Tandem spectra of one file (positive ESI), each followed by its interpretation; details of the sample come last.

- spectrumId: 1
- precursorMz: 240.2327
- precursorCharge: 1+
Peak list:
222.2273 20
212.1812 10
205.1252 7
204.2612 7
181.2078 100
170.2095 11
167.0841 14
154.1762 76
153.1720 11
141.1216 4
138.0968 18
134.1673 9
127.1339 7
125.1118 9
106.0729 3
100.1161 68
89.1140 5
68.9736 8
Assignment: Ion formula probably C15H30NO+. A better scan would help confirm this. Some main peaks are unassigned, so the spectrum may be mixed. Eluted at 30.2 min.

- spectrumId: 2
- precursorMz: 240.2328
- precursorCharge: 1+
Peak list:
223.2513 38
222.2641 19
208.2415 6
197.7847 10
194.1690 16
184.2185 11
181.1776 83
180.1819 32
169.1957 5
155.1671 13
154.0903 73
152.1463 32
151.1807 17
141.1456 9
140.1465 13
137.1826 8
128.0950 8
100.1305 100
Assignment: Ion formula probably C15H30NO+. A better scan would help confirm this. Some main peaks are unassigned, so the spectrum may be mixed. Eluted at 30.7 min.

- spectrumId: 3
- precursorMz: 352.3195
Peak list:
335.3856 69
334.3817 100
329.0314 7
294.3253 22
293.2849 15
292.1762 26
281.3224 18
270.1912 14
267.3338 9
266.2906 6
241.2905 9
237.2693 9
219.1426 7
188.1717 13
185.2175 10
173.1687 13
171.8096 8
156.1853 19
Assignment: Ion formula probably C20H43NNaO2+. This ion alone may not settle the call. Some main peaks are unassigned, so the spectrum may be mixed. Eluted at 30.8 min.

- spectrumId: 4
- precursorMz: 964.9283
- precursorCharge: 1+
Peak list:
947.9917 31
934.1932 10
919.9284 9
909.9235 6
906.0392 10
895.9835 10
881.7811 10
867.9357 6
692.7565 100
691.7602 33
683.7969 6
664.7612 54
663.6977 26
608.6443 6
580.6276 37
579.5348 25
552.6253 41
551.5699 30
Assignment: Composition C61H122NO6+; not identified further. Eluted at 30.6 min.

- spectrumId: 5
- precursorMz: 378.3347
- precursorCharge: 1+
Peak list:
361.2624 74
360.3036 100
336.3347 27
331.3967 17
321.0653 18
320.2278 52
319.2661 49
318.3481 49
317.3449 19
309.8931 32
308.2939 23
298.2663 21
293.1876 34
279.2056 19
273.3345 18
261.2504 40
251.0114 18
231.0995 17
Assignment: Ion formula probably C22H45NNaO2+. This ion alone may not settle the call. Some main peaks are unassigned, so the spectrum may be mixed. Eluted at 30.9 min.

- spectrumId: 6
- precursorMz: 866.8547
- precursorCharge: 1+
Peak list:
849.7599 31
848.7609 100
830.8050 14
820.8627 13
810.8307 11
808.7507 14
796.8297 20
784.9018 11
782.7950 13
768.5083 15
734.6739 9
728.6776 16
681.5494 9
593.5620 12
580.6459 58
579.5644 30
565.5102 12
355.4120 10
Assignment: Ion formula probably C55H112NO5+. A better scan would help confirm this. Eluted at 29.9 min.

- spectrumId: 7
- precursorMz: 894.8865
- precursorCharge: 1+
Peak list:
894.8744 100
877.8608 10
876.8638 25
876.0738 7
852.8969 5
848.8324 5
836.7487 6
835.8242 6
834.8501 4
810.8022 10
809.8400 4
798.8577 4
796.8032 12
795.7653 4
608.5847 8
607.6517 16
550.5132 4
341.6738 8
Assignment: Ion formula probably C57H116NO5+. A better scan would help confirm this. Eluted at 30.5 min.

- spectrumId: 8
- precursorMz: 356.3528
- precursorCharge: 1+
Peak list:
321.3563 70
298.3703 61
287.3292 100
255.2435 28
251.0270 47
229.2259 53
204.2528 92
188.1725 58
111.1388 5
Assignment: Composition C22H46NO2+; not identified further. Some main peaks are unassigned, so the spectrum may be mixed. Eluted at 30.5 min.

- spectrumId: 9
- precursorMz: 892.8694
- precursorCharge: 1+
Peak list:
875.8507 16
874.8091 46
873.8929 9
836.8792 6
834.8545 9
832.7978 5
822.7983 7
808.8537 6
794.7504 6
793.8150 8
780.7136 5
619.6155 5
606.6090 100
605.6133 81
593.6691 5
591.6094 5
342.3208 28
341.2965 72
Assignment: Ion formula probably C57H114NO5+. Eluted at 29.9 min.

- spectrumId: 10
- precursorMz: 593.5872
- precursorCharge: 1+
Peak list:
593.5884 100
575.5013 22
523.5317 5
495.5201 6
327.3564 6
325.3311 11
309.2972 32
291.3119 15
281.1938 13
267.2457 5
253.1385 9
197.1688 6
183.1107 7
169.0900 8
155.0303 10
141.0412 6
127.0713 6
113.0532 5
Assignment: Ion formula probably C39H77O3+. A better scan would help confirm this. Eluted at 29.9 min.

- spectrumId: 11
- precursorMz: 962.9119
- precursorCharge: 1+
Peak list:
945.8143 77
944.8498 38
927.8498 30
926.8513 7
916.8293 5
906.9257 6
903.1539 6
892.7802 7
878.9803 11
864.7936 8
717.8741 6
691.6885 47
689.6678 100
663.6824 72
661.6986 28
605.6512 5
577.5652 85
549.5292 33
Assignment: Ion formula probably C61H120NO6+. Eluted at 30.2 min.

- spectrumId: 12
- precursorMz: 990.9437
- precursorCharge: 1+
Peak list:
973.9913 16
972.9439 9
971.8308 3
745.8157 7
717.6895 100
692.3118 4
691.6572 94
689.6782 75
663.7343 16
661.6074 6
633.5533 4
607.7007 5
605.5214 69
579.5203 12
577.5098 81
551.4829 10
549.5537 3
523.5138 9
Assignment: Ion formula probably C63H124NO6+. A better scan would help confirm this. Eluted at 30.5 min.

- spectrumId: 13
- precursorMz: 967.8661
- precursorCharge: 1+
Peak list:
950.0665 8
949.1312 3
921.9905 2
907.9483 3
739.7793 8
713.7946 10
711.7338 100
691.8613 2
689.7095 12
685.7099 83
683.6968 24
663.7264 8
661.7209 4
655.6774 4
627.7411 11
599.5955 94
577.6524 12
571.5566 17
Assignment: Ion formula probably C61H116NaO6+. This ion alone may not settle the call. Eluted at 30.1 min.

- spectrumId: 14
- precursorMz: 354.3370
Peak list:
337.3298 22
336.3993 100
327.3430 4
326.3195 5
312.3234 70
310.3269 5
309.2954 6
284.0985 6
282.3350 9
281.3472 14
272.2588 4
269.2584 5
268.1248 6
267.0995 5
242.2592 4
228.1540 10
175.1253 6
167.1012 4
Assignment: Ion formula probably C22H44NO2+. Some main peaks are unassigned, so the spectrum may be mixed. Eluted at 29.9 min.

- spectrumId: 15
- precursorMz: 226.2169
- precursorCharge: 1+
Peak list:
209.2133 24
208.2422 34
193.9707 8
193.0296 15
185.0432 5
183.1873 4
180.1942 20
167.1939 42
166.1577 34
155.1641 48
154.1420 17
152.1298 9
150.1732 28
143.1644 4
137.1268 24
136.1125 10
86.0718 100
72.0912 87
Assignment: Ion formula probably C14H28NO+. A better scan would help confirm this. Some main peaks are unassigned, so the spectrum may be mixed. Eluted at 30.5 min.

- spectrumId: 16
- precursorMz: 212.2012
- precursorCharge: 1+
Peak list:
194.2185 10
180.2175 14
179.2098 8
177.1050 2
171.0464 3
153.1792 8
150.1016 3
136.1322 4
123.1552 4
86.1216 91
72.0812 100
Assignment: Ion formula probably C13H26NO+. A better scan would help confirm this. Some main peaks are unassigned, so the spectrum may be mixed. Eluted at 30.1 min.

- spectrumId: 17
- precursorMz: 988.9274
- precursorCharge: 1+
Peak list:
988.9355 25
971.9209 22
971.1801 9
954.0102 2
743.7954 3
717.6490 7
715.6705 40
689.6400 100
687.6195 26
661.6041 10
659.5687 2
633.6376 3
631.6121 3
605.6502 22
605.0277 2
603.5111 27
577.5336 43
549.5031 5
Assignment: Composition C63H122NO6+; not identified further. Eluted at 30.0 min.

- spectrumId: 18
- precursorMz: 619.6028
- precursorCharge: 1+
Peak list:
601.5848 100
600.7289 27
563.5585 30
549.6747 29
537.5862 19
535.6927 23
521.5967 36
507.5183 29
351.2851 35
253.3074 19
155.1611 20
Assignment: Likely inorganic or metal-containing ion. Estimated probability 0.65. Eluted at 29.9 min.

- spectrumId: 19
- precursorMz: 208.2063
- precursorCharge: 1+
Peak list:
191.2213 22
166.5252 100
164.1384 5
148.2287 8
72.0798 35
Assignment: Ion formula probably C14H26N+. Some main peaks are unassigned, so the spectrum may be mixed. Eluted at 30.4 min.

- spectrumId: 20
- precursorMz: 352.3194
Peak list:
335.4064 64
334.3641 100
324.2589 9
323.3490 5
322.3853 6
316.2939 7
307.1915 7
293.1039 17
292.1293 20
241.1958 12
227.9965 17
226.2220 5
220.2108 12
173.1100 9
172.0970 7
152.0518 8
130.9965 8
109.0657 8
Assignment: Ion formula probably C20H43NNaO2+. This ion alone may not settle the call. Some main peaks are unassigned, so the spectrum may be mixed. Eluted at 30.3 min.

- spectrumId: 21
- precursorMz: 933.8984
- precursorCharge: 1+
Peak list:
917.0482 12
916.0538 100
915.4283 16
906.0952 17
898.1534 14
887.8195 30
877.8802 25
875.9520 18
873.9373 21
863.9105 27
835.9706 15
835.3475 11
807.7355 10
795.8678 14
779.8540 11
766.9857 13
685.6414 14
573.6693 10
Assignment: Ion formula probably C59H117N2O5+. This ion alone may not settle the call. Eluted at 29.9 min.

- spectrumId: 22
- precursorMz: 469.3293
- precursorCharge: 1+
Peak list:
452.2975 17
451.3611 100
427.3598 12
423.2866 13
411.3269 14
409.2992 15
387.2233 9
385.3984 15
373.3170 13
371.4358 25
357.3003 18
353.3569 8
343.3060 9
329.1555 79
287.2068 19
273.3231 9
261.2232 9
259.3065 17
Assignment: Ion formula probably C28H46NaO4+. A better scan would help confirm this. Some main peaks are unassigned, so the spectrum may be mixed. Eluted at 30.1 min.

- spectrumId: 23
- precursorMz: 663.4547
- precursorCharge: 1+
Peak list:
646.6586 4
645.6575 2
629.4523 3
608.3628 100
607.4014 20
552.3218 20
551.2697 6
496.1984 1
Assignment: Composition C42H64O4P+; not identified further. A better scan would help confirm this. Some main peaks are unassigned, so the spectrum may be mixed. Eluted at 30.8 min.

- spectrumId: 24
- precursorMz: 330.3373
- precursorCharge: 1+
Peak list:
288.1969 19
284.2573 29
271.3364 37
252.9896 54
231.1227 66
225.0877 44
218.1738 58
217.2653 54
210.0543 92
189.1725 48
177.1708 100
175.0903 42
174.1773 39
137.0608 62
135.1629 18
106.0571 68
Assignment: Ion formula probably C20H44NO2+. Some main peaks are unassigned, so the spectrum may be mixed. Eluted at 30.6 min.

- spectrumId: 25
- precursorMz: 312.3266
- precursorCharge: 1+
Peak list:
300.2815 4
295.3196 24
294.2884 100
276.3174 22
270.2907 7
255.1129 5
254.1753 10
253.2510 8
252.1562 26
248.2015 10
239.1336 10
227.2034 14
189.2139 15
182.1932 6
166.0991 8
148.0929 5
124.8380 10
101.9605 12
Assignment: Ion formula probably C20H42NO+. A better scan would help confirm this. Some main peaks are unassigned, so the spectrum may be mixed. Eluted at 30.2 min.

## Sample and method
Organism or sample type: Homo sapiens
Mass spectrometer: LTQ Orbitrap Velos
Material: cells
Time: 48 h
Strain: HEK293T
Treatment: viral protein NSP5 C145A mutant plasmid
Study: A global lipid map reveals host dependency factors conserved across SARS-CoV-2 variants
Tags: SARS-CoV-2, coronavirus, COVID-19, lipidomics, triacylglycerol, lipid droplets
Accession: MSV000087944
